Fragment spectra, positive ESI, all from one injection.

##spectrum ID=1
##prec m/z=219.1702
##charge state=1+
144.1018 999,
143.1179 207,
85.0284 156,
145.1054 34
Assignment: Formula candidates: C10H23N2O3+ 0.78. If C10H23N2O3+: peaks explained: 144.1018 C7H14NO2+, 143.1179 C7H15N2O+, 85.0284 C4H5O2+. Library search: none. Observed at 0.3 min.

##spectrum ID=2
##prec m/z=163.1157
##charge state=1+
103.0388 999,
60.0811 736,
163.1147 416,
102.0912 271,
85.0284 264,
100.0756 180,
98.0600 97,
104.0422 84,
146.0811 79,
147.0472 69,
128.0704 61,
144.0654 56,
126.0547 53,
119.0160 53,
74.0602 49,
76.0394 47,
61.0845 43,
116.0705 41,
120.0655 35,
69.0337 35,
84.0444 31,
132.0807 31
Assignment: The ion is C7H16NO3+. What was isolated is the M+1 isotope of that ion. Observed at 0.3 min.

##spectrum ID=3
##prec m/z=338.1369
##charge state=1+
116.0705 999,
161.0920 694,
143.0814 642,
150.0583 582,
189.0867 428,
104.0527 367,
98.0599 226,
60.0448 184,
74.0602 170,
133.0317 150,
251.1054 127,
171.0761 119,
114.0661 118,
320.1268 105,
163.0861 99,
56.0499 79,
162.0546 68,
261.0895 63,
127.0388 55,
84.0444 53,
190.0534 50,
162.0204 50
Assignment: [M+H]+ of C12H23N3O6S; a weak lead is Ser-Thr-Met, CSCCC(NC(=O)C(NC(=O)C(N)CO)C(C)O)C(=O)O or something close to it. Class: Carboxylic acids and derivatives. Observed at 0.4 min.
Chance of each structure for C12H23N3O6S [M+H]+: Ser-Thr-Met, CSCCC(NC(=O)C(NC(=O)C(N)CO)C(C)O)C(=O)O (0.41); something else (0.59)
Assigned peaks: m/z 56.0499 C3H6N+; m/z 60.0448 C2H6NO+; m/z 74.0602 C3H8NO+; m/z 84.0444 C4H6NO+; m/z 98.0599 C5H8NO+; m/z 104.0527 C4H10NS+; m/z 114.0661 C4H8N3O+; m/z 116.0705 C5H10NO2+; m/z 127.0388 C6H7O3+; m/z 133.0317 C5H9O2S+; m/z 143.0814 C6H11N2O2+; m/z 150.0583 C5H12NO2S+; m/z 161.0920 C6H13N2O3+; m/z 162.0546 C9H8NO2+; m/z 163.0861 C9H11N2O+; m/z 171.0761 C7H11N2O3+; m/z 189.0867 C7H13N2O4+; m/z 190.0534 C7H12NO3S+; m/z 251.1054 C9H19N2O4S+ loss of C3H5NO2; m/z 261.0895 C10H17N2O4S+ loss of C2H7NO2; m/z 320.1268 C12H22N3O5S+ loss of H2O

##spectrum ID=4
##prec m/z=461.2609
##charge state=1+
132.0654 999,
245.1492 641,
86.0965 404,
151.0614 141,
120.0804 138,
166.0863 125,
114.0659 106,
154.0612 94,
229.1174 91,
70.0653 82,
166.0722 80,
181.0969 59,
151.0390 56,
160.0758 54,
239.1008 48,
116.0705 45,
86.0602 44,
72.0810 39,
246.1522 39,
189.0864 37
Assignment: Likely formula C20H33N3O8 ([M+NH4]+, ion C20H37N4O8+). Observed at 0.5 min.
Assigned peaks: m/z 70.0653 C4H8N+; m/z 86.0602 C4H8NO+; m/z 86.0965 C5H12N+; m/z 114.0659 C4H8N3O+; m/z 116.0705 C5H10NO2+; m/z 120.0804 C8H10N+; m/z 132.0654 C5H10NO3+; m/z 151.0390 C8H7O3+; m/z 151.0614 C6H7N4O+; m/z 154.0612 C6H8N3O2+; m/z 160.0758 C10H10NO+; m/z 166.0863 C9H12NO2+; m/z 181.0969 C9H13N2O2+; m/z 229.1174 C10H17N2O4+; m/z 245.1492 C11H21N2O4+

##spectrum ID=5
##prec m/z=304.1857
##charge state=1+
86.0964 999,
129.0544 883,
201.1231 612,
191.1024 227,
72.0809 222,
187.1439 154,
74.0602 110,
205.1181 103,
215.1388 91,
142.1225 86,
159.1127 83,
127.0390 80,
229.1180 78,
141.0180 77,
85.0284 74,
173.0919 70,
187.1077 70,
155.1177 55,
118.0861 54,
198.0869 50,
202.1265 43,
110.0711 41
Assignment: Low-mass fragments fit 173.0919 C7H13N2O3+, 159.1127 C7H15N2O2+, 155.1177 C8H15N2O+, 142.1225 C8H16NO+, 129.0544 C6H9O3+, 127.0390 C6H7O3+, 118.0861 C5H12NO2+, 86.0964 C5H12N+, 85.0284 C4H5O2+, 74.0602 C3H8NO+, 72.0809 C4H10N+. Commonly read as 86.0964 (leucine or isoleucine immonium), though other structures fit. Formula candidates: C13H26N3O5+ 0.31. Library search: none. Observed at 0.5 min.

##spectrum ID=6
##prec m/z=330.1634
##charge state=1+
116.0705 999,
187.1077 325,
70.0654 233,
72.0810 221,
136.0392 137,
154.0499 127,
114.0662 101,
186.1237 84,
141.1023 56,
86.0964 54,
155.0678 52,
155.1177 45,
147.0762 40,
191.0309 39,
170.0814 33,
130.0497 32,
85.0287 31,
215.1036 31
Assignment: [M+H]+ of C14H23N3O6; a weak lead is Asp-Val-Pro, CC(C)C(NC(=O)C(N)CC(=O)O)C(=O)N1CCCC1C(=O)O or something close to it. Class: Carboxylic acids and derivatives. Observed at 0.6 min.
Chance of each structure for C14H23N3O6 [M+H]+: Asp-Val-Pro, CC(C)C(NC(=O)C(N)CC(=O)O)C(=O)N1CCCC1C(=O)O (0.64); something else (0.36)
Assigned peaks: m/z 70.0654 C4H8N+; m/z 72.0810 C4H10N+; m/z 86.0964 C5H12N+; m/z 114.0662 C4H8N3O+; m/z 116.0705 C5H10NO2+; m/z 136.0392 C7H6NO2+; m/z 141.1023 C7H13N2O+; m/z 154.0499 C7H8NO3+; m/z 155.1177 C8H15N2O+; m/z 186.1237 C8H16N3O2+; m/z 187.1077 C8H15N2O3+

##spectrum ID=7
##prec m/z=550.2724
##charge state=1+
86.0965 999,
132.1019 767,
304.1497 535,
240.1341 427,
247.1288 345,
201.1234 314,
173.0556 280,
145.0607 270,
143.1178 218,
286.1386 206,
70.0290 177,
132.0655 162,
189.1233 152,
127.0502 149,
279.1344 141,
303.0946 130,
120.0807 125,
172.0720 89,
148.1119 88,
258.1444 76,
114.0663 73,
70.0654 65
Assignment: Low-mass fragments fit 173.0556 C6H9N2O4+, 148.1119 C10H14N+, 145.0607 C5H9N2O3+, 143.1178 C7H15N2O+, 132.1019 C6H14NO2+, 132.0655 C5H10NO3+, 127.0502 C5H7N2O2+, 120.0807 C8H10N+, 114.0663 C4H8N3O+, 86.0965 C5H12N+, 70.0654 C4H8N+, 70.0290 C3H4NO+. Commonly read as 86.0965 (leucine or isoleucine immonium), though other structures fit. Formula: undetermined. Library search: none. Observed at 0.7 min.

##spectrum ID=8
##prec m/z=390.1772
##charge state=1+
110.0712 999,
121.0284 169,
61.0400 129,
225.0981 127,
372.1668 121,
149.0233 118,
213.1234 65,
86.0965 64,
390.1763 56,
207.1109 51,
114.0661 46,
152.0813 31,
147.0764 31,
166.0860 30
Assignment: [M+H]+ of C18H23N5O5; probably NC(Cc1cnc[nH]1)C(=O)NC(CO)C(=O)NC(Cc1ccccc1)C(=O)O or a near isomer. Observed at 0.7 min.
Chance of each structure for C18H23N5O5 [M+H]+: NC(Cc1cnc[nH]1)C(=O)NC(CO)C(=O)NC(Cc1ccccc1)C(=O)O (0.76); NC(CO)C(=O)NC(Cc1cnc[nH]1)C(=O)NC(Cc1ccccc1)C(=O)O (0.03); something else (0.21)
Assigned peaks: m/z 86.0965 C5H12N+; m/z 110.0712 C5H8N3+; m/z 114.0661 C4H8N3O+; m/z 121.0284 C7H5O2+; m/z 149.0233 C8H5O3+; m/z 213.1234 C10H17N2O3+; m/z 225.0981 C9H13N4O3+; m/z 372.1668 C18H22N5O4+ loss of H2O; m/z 390.1763 C18H24N5O5+ (precursor)

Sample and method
Organism or sample type: Homo sapiens
Mass spectrometer: Q Exactive
Material: urine
Clinical group: type 1 diabetes, overweight
Method: C18 RP-UHPLC, positive mode, Q Exactive
Study: IIN - Seed Urine Data
Tags: Urine, Diabetes, Human
Accession: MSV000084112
